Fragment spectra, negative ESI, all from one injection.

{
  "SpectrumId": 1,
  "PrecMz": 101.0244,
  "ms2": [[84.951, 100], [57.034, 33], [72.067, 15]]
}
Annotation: Neutral losses: CO2 to 57.034. Likely formula C4H6O3 ([M-H]-, ion C4H5O3-). The spectrum may be mixed. Elutes at 368 s. Collision energy 37.

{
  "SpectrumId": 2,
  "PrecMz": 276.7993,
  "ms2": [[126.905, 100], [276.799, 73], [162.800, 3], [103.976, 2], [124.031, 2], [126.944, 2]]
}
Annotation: Reads as inorganic or metal-containing ion. (p = 0.65). Elutes at 376 s. Collision energy 37.

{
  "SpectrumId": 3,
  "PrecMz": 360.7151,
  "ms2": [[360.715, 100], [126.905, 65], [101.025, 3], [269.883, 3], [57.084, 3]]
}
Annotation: Reads as inorganic or metal-containing ion. (p = 0.65). Elutes at 375 s. Collision energy 37.

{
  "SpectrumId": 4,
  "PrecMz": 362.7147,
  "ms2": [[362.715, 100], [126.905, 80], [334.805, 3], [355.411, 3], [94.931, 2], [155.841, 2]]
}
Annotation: Reads as inorganic or metal-containing ion. (p = 0.65). Elutes at 375 s. Collision energy 37.

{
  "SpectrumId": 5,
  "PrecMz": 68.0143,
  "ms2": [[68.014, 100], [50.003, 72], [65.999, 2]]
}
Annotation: Neutral losses: H2O to 50.003. Likely formula C3H3NO ([M-H]-, ion C3H2NO-). (p = 0.89). Elutes at 363 s. Collision energy 37.
Ranked candidates for C3H3NO [M-H]-: Propiolamide, C#CC(N)=O: 0.35 | 2-aminocycloprop-2-en-1-one, Nc1cc1=O: 0.15 | 3-iminoprop-2-enal, N=C=CC=O: 0.06 | something else: 0.44

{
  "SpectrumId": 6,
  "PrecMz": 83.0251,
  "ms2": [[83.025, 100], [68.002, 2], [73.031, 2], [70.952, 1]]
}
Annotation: Likely formula C3H4N2O ([M-H]-, ion C3H3N2O-). Elutes at 352 s. Collision energy 37.

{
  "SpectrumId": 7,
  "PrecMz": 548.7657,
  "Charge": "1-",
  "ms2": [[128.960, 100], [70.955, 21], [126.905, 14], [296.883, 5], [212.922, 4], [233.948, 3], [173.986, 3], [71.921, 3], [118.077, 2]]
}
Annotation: Reads as inorganic or metal-containing ion. (p = 0.80). Elutes at 360 s. Collision energy 37.

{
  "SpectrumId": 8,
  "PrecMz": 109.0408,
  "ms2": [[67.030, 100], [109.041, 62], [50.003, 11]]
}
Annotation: Neutral losses: C2H2O to 67.030. Peaks explained: 67.030 C3H3N2-, 50.003 C3N-. Likely formula C5H6N2O ([M-H]-, ion C5H5N2O-). (p = 0.97). Elutes at 379 s. Collision energy 37.
Ranked candidates for C5H6N2O [M-H]-: 1-Acetylimidazole, CC(=O)n1ccnc1: 0.28 | 1-(1H-pyrazol-5-yl)ethanone, CC(=O)c1ccn[nH]1: 0.07 | 1-(1H-imidazol-5-yl)ethanone, CC(=O)c1cnc[nH]1: 0.07 | 1-(1H-pyrazol-4-yl)ethanone, CC(=O)c1cn[nH]c1: 0.06 | N-[(Z)-2-cyanoethenyl]acetamide, CC(=O)NC=CC#N: 0.03 | something else: 0.49

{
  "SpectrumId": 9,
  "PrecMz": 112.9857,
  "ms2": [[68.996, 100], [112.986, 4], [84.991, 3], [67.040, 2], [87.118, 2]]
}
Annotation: Neutral losses: CO2 to 68.996. Likely Trifluoroacetic acid, O=C(O)C(F)(F)F (C2HF3O2, [M-H]-). (p = 0.80). Elutes at 351 s. Collision energy 37.
Ranked candidates for C2HF3O2 [M-H]-: Trifluoroacetic acid, O=C(O)C(F)(F)F: 0.80 | something else: 0.20

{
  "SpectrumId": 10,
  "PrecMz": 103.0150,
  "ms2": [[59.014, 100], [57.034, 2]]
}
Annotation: Likely formula C2H4N2O3 ([M-H]-, ion C2H3N2O3-). The spectrum may be mixed. Elutes at 380 s. Collision energy 37.

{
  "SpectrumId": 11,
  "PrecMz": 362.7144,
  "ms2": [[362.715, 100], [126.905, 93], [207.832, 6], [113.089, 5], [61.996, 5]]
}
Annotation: Reads as inorganic or metal-containing ion. (p = 0.65). Elutes at 350 s. Collision energy 37.

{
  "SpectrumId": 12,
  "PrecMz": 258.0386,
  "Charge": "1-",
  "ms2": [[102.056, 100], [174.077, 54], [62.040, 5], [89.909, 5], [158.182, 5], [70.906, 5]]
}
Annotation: No annotation. Elutes at 369 s. Collision energy 37.

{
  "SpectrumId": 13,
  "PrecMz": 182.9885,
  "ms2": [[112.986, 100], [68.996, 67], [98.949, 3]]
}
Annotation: Fragment formulas: 112.986 C2F3O2-, 68.996 CF3-. Best ion formula, uncertain: C3HF6O2-. (p = 0.82). Elutes at 365 s. Collision energy 37.

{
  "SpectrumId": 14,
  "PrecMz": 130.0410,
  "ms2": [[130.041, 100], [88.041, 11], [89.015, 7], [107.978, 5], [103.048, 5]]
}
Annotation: Likely formula C7H5N3 ([M-H]-, ion C7H4N3-). The spectrum may be mixed. Elutes at 364 s. Collision energy 37.

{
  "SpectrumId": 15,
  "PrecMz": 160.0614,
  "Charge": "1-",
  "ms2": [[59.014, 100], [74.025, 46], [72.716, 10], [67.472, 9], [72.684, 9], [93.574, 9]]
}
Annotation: Composition C6H10NO4-; not identified further. (p = 1.00). Elutes at 374 s. Collision energy 37.

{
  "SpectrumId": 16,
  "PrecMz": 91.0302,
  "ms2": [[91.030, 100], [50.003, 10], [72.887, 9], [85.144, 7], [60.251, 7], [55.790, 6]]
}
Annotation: Composition C5H3N2-; not identified further. This ion alone may not settle the call. The spectrum may be mixed. Elutes at 380 s. Collision energy 37.

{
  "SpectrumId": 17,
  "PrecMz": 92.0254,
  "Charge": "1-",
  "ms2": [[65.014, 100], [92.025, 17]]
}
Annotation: Neutral losses: HCN to 65.014. Likely formula C4H3N3 ([M-H]-, ion C4H2N3-). (p = 0.99). Elutes at 372 s. Collision energy 37.
Ranked candidates for C4H3N3 [M-H]-: 2-(aminomethylidene)propanedinitrile, N#CC(C#N)=CN: 0.29 | 2-aminobut-2-enedinitrile, N#CC=C(N)C#N: 0.05 | 1H-pyrazole-4-carbonitrile, N#Cc1cn[nH]c1: 0.04 | something else: 0.62

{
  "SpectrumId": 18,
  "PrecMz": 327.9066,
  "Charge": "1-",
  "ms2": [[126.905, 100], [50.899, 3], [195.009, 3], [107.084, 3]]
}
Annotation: Reads as inorganic or metal-containing ion. (p = 0.65). Elutes at 367 s. Collision energy 37.

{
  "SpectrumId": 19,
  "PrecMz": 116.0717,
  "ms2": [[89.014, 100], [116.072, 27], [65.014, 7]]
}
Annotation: Best ion formula, uncertain: C5H10NO2-. The spectrum may be mixed. Elutes at 367 s. Collision energy 37.

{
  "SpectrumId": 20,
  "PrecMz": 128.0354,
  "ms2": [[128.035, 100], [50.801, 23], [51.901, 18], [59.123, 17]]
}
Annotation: Best ion formula, uncertain: C5H6NO3-. This ion alone may not settle the call. Elutes at 362 s. Collision energy 37.

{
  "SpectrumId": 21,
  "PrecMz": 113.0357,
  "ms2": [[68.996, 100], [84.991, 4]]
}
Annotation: Likely formula C4H6N2O2 ([M-H]-, ion C4H5N2O2-). Some main peaks are unassigned, so the spectrum may be mixed. The spectrum may be mixed. Elutes at 372 s. Collision energy 37.

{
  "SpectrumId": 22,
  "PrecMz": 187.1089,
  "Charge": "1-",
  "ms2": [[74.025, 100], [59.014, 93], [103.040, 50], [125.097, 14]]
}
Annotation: Likely formula C8H16N2O3 ([M-H]-, ion C8H15N2O3-). (p = 0.83). Elutes at 378 s. Collision energy 37.

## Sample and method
Species: Mus musculus
Mass spectrometer: Thermo Q Exactive Plus Orbitrap
Study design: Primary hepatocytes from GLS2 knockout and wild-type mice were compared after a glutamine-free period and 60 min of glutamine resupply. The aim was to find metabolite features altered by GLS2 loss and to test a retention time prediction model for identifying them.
Time: 60 min after glutamine
Treatment: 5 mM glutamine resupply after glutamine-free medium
Genotype: GLS2 knockout
Material: primary hepatocytes
Sample: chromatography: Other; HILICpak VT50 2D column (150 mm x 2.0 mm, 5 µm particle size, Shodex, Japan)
Study: GLS2KO vs WT mouse hepatocytes
